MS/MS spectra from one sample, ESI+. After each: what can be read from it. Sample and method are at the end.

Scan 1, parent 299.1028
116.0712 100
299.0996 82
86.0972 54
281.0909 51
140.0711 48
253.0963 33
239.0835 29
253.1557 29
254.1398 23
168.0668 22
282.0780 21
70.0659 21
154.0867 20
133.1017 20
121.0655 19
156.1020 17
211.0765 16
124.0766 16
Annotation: Ion formula probably C16H15N2O4+. RT 9.9 min.

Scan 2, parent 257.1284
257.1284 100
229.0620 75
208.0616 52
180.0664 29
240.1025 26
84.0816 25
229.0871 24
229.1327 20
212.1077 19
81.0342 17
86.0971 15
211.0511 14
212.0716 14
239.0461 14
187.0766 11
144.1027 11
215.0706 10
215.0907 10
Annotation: Losses from the precursor: NH3 to 240.1025, CH3NO to 212.1077, C2H7N to 212.0716. Fragments with one fitting formula: 86.0971 C5H12N+, 84.0816 C5H10N+, 81.0342 C5H5O+. RT 9.9 min.

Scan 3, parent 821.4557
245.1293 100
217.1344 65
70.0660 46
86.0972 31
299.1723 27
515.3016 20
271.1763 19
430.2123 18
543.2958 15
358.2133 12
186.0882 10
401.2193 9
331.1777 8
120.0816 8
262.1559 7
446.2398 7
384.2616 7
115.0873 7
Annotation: Fragments with one fitting formula: 120.0816 C8H10N+, 115.0873 C5H11N2O+, 86.0972 C5H12N+, 70.0660 C4H8N+. RT 9.9 min.

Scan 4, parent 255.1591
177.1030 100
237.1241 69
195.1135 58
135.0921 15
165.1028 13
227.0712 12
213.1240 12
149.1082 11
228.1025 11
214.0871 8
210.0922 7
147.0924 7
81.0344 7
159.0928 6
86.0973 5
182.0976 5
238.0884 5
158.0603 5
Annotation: Ion formula probably C14H23O4+. The call may need more than this one scan. Much of the strong signal is not assigned to this ion. RT 9.9 min.

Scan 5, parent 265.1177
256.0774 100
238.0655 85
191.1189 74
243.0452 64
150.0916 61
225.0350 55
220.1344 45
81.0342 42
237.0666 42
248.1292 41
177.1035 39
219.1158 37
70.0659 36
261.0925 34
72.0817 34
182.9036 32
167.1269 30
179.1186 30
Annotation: Losses from the precursor: C2H2O3 to 191.1189, C3H2O3 to 179.1186. Fragments with one fitting formula: 81.0342 C5H5O+, 72.0817 C4H10N+, 70.0659 C4H8N+. RT 9.9 min.

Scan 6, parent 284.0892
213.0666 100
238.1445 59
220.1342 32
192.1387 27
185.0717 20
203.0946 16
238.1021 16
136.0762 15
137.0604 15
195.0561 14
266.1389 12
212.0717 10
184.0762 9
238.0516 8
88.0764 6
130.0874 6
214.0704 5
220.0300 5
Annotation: Likely calcium adduct ion: CaC7H20N2O7+. Estimated probability 0.56. RT 9.9 min.

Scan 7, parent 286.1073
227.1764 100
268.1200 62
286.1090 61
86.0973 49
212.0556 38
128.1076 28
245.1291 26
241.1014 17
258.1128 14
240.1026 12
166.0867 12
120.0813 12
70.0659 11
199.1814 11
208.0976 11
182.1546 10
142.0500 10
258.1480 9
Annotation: C16H16NO4+; most likely C16H15NO4 as [M+H]+. No structure assigned. RT 9.9 min.

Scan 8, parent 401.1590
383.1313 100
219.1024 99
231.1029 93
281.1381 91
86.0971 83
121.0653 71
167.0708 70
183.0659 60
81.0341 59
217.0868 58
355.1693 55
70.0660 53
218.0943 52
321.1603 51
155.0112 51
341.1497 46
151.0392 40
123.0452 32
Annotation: Fragments with one fitting formula: 123.0452 C7H7O2+, 121.0653 C8H9O+, 86.0971 C5H12N+, 81.0341 C5H5O+, 70.0660 C4H8N+. RT 9.9 min.

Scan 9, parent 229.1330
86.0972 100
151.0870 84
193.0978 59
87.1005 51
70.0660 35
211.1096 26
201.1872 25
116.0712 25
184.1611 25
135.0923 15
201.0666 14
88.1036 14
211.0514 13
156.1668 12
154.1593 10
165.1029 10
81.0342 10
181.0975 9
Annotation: Losses from the precursor: C6H6 to 151.0870. Fragments with one fitting formula: 165.1029 C9H13N2O+, 154.1593 C10H20N+, 151.0870 C8H11N2O+, 135.0923 C8H11N2+, 86.0972 C5H12N+, 81.0342 C5H5O+, 70.0660 C4H8N+. RT 9.9 min.

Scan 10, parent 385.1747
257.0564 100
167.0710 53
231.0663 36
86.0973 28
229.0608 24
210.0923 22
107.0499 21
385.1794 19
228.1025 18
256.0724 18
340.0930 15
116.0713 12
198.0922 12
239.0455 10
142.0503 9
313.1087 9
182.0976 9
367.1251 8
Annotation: Fragments with one fitting formula: 142.0503 C6H8NO3+, 116.0713 C5H10NO2+, 107.0499 C7H7O+, 86.0973 C5H12N+. RT 9.9 min.

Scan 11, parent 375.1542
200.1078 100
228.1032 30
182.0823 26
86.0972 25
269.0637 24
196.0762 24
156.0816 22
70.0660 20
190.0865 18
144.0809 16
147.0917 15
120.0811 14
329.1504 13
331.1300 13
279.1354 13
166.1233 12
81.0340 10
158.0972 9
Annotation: Tentative formulas, best first: C19H23N2O6+, score 0.72. If right, neutral C19H22N2O6, [M+H]+. Under C19H23N2O6+: assigned ions: 331.1300 C17H19N2O5+, 329.1504 C18H21N2O4+, 279.1354 C14H19N2O4+, 228.1032 C14H14NO2+, 200.1078 C13H14NO+, 196.0762 C13H10NO+, 190.0865 C11H12NO2+, 182.0823 C9H12NO3+, 166.1233 C10H16NO+, 158.0972 C11H12N+, 156.0816 C11H10N+, 147.0917 C9H11N2+, 144.0809 C10H10N+, 120.0811 C8H10N+, 86.0972 C5H12N+, 81.0340 C5H5O+, 70.0660 C4H8N+. Losses from the precursor: CH2O2 to 329.1504. RT 9.9 min.

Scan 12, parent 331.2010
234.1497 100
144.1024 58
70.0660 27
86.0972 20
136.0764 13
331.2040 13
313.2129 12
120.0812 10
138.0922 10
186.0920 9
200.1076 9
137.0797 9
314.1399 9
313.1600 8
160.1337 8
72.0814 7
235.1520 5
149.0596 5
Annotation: Tentative formulas, best first: C19H27N2O3+, score 0.55. If right, neutral C19H26N2O3, [M+H]+. Under C19H27N2O3+: fragments: 234.1497 C14H20NO2+, 200.1076 C13H14NO+, 186.0920 C12H12NO+, 160.1337 C8H18NO2+, 149.0596 C9H9O2+, 144.1024 C7H14NO2+, 138.0922 C8H12NO+, 136.0764 C8H10NO+, 120.0812 C8H10N+, 86.0972 C5H12N+, 72.0814 C4H10N+, 70.0660 C4H8N+. RT 9.9 min.

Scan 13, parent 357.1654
116.0712 100 C5H10NO2+
130.0867 39 C6H12NO2+
105.0707 35 C8H9+
96.0452 29 C5H6NO+
86.0973 26 C5H12N+
227.1038 25 C10H15N2O4+
70.0660 23 C4H8N+
214.0871 19 C13H12NO2+
102.0558 16 C4H8NO2+
216.1398 15 C14H18NO+
131.0497 14 C9H7O+
74.0245 14 C2H4NO2+
234.1500 13 C14H20NO2+
214.1084 11 C10H16NO4+
132.1024 11 C6H14NO2+
334.1655 11
186.0923 10 C12H12NO+
189.0548 10 C11H9O3+
Annotation: Ion formula probably C16H25N2O7+. Class: Carboxylic acids and derivatives. Estimated probability 0.54. RT 9.9 min.

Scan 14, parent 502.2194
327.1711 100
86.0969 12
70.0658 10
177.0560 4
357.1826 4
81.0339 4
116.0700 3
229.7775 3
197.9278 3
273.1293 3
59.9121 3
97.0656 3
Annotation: Fragments with one fitting formula: 86.0969 C5H12N+, 70.0658 C4H8N+. RT 9.9 min.

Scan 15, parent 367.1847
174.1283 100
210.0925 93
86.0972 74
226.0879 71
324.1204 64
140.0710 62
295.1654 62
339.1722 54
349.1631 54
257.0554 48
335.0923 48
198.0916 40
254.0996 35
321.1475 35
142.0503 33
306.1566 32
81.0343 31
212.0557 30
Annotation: Fragments with one fitting formula: 174.1283 C12H16N+, 142.0503 C6H8NO3+, 140.0710 C7H10NO2+, 86.0972 C5H12N+, 81.0343 C5H5O+. RT 9.9 min.

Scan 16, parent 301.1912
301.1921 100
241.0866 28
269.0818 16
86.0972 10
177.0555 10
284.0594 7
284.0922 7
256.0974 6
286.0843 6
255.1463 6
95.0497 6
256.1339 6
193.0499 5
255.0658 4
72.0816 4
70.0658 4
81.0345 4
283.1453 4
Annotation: Likely metal adduct ion. Estimated probability 0.53. RT 9.9 min.

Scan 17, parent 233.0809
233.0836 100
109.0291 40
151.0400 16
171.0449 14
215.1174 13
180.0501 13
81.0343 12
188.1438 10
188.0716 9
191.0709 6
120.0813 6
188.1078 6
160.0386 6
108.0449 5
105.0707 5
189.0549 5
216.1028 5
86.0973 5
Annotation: Losses from the precursor: C2H2O to 191.0709. Fragments with one fitting formula: 109.0291 C6H5O2+, 108.0449 C6H6NO+, 105.0707 C8H9+, 86.0973 C5H12N+, 81.0343 C5H5O+. RT 9.9 min.

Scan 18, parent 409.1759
148.0760 100 C9H10NO+
345.1102 51
86.0973 48 C5H12N+
234.1494 37 C14H20NO2+
327.1023 32 C22H15O3+ loss of CH10N2O2
70.0659 28 C4H8N+
322.1696 25 C20H22N2O2+•
179.1189 24 C10H15N2O+
216.1031 21 C13H14NO2+
391.1263 18
283.1105 18
72.0815 18 C4H10N+
109.0291 18 C6H5O2+
301.1212 18
166.0874 17 C9H12NO2+
346.1265 17
391.2197 17
81.0341 16 C5H5O+
Annotation: Ion formula probably C23H25N2O5+. Estimated probability 0.54. RT 9.9 min.

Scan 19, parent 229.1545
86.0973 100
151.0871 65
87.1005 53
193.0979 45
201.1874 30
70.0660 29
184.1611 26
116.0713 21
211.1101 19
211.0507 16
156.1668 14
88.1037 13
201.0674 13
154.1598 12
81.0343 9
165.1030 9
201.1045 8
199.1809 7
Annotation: C11H21N2O3+; most likely C11H20N2O3 as [M+H]+. No structure assigned. RT 9.9 min.

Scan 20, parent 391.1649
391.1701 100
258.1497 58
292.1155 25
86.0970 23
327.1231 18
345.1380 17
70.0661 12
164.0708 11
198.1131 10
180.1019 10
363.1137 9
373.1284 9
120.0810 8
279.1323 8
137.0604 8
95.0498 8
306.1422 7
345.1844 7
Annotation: Fragments with one fitting formula: 120.0810 C8H10N+, 95.0498 C6H7O+, 86.0970 C5H12N+, 70.0661 C4H8N+. RT 9.9 min.

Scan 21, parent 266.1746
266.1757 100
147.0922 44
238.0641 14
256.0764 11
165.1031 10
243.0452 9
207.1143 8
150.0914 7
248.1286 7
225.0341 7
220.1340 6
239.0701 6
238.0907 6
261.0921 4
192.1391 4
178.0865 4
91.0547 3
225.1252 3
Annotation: Losses from the precursor: C2H6O to 220.1340. Fragments with one fitting formula: 91.0547 C7H7+. RT 9.9 min.

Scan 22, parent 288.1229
122.0606 100 C7H8NO+
288.1242 69 C16H18NO4+ (precursor)
243.0451 66
270.1142 49 C16H16NO3+ loss of H2O
225.0348 42
72.0816 39 C4H10N+
86.0973 38 C5H12N+
137.0602 31 C8H9O2+
259.0872 31
242.0804 30
201.0788 28 C12H11NO2+•
163.0756 27 C10H11O2+
224.1662 23
270.0780 21
129.1111 21
128.1076 20
248.0504 20
200.0711 19 C12H10NO2+ loss of C4H8O2
Annotation: C16H18NO4+; most likely C16H17NO4 as [M+H]+. No structure assigned. Estimated probability 0.83. RT 9.9 min.

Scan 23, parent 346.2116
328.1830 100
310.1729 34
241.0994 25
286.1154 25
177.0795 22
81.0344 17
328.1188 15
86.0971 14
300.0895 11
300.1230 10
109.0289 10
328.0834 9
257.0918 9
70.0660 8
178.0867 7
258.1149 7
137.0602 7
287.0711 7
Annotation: Fragments with one fitting formula: 109.0289 C6H5O2+, 86.0971 C5H12N+, 81.0344 C5H5O+, 70.0660 C4H8N+. RT 9.9 min.

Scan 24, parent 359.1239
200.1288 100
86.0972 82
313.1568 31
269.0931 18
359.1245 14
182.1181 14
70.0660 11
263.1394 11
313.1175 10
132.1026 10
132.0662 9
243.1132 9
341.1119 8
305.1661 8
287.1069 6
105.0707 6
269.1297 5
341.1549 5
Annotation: Ion formula probably C18H19N2O6+. A better scan would help confirm this. RT 9.9 min.

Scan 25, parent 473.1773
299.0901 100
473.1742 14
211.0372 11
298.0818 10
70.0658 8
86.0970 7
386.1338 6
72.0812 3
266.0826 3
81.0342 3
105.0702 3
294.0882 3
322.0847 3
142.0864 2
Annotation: Tentative formulas, best first: C21H33N2O6S2+, score 0.13. Fragments with one fitting formula: 86.0970 C5H12N+, 70.0658 C4H8N+. RT 9.9 min.

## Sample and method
Source given for the study: cereal vinegar sediment (food)
Mass spectrometer: Q Exactive HF-X
Preparation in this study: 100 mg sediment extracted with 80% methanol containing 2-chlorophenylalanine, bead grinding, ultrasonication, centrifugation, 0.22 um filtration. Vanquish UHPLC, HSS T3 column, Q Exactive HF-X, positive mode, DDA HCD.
Extract: 80% methanol
Method: positive mode, HSS T3, Q Exactive HF-X
Material: cereal vinegar sediment
Study: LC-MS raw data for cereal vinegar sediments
